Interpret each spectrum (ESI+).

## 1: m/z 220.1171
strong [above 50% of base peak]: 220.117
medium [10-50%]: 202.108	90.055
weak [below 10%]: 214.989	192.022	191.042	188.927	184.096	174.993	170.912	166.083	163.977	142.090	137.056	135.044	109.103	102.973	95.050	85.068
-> [M+H]+ of C9H17NO5, probably pantothenic acid, CC(C)(CO)C(O)C(=O)NCCC(=O)O. Likely class: Organooxygen compounds. A better scan would help confirm this. Eluted at 83 s.
Annotated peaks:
- 220.117 precursor
- 202.108 C9H16NO4+ (loss of H2O)
- 184.096 C9H14NO3+ (loss of 2 H2O)
- 135.044 C8H7O2+ (loss of CH11NO3)
- 95.050 C6H7O+
- 90.055 C3H8NO2+
Structure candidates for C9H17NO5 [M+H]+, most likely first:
- pantothenic acid, CC(C)(CO)C(O)C(=O)NCCC(=O)O, p=0.87
- other, p=0.13

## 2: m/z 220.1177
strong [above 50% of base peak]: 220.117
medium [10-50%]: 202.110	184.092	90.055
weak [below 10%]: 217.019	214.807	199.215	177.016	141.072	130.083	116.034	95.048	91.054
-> Ion C9H18NO5+, likely [M+H]+ of C9H17NO5; structure open. Eluted at 81 s.

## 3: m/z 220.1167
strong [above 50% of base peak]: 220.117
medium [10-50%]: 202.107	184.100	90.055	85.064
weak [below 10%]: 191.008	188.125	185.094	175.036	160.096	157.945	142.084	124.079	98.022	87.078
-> Ion formula C9H18NO5+; adduct and structure open. A better scan would help confirm this. Eluted at 83 s.

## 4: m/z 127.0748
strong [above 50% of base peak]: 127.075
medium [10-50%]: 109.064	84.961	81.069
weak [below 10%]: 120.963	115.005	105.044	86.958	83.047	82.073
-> Ion C7H11O2+, likely [M+H]+ of C7H10O2; structure open. Eluted at 42 s.

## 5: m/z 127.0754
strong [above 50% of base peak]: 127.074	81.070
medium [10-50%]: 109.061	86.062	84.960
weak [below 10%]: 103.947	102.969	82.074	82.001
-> Ion C7H11O2+, likely [M+H]+ of C7H10O2; structure open. Eluted at 39 s.

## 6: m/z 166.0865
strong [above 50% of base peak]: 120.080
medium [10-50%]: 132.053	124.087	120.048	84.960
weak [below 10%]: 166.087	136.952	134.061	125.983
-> Ion C9H12NO2+, likely [M+H]+ of C9H11NO2; structure open. A better scan would help confirm this. Eluted at 48 s.
Annotated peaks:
- 166.087 precursor
- 134.061 C8H8NO+ (loss of CH4O)
- 120.080 C8H10N+ (loss of CH2O2)
Structure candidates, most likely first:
- Cinnamic acid, O=C(O)C=Cc1ccccc1 as [M+NH4]+, p=0.19
- Phenylalanine, NC(Cc1ccccc1)C(=O)O as [M+H]+, p=0.11
- other, p=0.70

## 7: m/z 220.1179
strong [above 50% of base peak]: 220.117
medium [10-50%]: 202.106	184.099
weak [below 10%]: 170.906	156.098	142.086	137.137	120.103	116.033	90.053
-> Ion formula C9H18NO5+; adduct and structure open. A better scan would help confirm this. Eluted at 84 s.

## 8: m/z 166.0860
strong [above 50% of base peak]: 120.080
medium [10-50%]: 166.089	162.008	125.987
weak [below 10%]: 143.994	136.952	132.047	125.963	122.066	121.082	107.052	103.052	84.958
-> [M+H]+ of C9H11NO2, probably Phenylalanine, NC(Cc1ccccc1)C(=O)O. A better scan would help confirm this. Eluted at 48 s.
Annotated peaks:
- 120.080 C8H10N+ phenylalanine immonium
Structure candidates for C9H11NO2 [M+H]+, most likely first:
- Phenylalanine, NC(Cc1ccccc1)C(=O)O, p=0.78
- other, p=0.22

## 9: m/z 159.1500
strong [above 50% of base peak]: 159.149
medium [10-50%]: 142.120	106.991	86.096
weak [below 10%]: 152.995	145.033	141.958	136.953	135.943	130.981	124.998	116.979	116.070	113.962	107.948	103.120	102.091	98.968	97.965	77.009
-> Ion formula C8H19N2O+; adduct and structure open. A better scan would help confirm this. Eluted at 32 s.

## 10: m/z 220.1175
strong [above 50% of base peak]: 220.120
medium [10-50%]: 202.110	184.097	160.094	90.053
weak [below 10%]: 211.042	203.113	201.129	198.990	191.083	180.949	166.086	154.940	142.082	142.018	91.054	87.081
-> Losses from the precursor: 3 H2O to 166.086. Small ions: 87.081 C5H11O+. Eluted at 79 s.

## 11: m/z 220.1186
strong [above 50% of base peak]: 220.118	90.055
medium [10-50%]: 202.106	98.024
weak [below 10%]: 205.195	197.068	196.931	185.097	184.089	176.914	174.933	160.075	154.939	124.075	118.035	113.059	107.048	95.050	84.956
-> Tentatively pantothenic acid, CC(C)(CO)C(O)C(=O)NCCC(=O)O or a related isomer (C9H17NO5, [M+H]+). Eluted at 80 s.
Annotated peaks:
- 220.118 precursor
- 202.106 C9H16NO4+ (loss of H2O)
- 124.075 C7H10NO+ (loss of C2H8O4)
- 113.059 C6H9O2+
- 107.048 C7H7O+
- 98.024 C4H4NO2+
- 95.050 C6H7O+
- 90.055 C3H8NO2+
Structure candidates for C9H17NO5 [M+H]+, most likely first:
- pantothenic acid, CC(C)(CO)C(O)C(=O)NCCC(=O)O, p=0.39
- other, p=0.61

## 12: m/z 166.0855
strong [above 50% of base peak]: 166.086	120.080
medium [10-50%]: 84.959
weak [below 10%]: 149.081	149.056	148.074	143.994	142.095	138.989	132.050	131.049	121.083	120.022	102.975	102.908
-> [M+H]+ of C9H11NO2; best candidate, uncertain: Phenylalanine, NC(Cc1ccccc1)C(=O)O. A better scan would help confirm this. Eluted at 50 s.
Annotated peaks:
- 166.086 precursor
- 120.080 C8H10N+ (loss of CH2O2)
Structure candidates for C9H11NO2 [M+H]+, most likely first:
- Phenylalanine, NC(Cc1ccccc1)C(=O)O, p=0.69
- other, p=0.31

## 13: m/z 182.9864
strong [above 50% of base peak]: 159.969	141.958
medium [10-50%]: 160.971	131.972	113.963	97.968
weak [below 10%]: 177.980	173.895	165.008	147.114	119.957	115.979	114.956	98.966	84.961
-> Likely inorganic or metal-containing ion. Eluted at 71 s.

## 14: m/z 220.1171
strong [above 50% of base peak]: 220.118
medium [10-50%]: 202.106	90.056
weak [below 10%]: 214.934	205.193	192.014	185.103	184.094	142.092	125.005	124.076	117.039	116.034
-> Ion formula C9H18NO5+; adduct and structure open. A better scan would help confirm this. Eluted at 78 s.

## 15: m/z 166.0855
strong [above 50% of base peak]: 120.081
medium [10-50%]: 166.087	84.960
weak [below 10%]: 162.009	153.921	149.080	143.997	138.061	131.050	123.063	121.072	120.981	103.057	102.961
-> [M+H]+ of C9H11NO2, probably Phenylalanine, NC(Cc1ccccc1)C(=O)O. A better scan would help confirm this. Eluted at 49 s.
Annotated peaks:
- 166.087 precursor
- 131.050 C9H7O+ (loss of H2O + NH3)
- 120.081 C8H10N+ phenylalanine immonium
Structure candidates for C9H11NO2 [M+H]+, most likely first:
- Phenylalanine, NC(Cc1ccccc1)C(=O)O, p=0.76
- other, p=0.24

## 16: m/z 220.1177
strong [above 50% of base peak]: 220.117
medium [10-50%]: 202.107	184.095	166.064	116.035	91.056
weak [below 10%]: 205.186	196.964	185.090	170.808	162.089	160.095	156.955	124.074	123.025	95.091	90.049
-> Ion C9H18NO5+, likely [M+H]+ of C9H17NO5; structure open. Eluted at 77 s.

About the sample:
Organism: Homo sapiens
Mass spectrometer: maXis
Study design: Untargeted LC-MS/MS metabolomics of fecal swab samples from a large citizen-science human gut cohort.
Clinical group: unhealthy (not otherwise specified)
Extract: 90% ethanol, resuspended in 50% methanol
Material: feces
Title: AmericanGut3K dataset
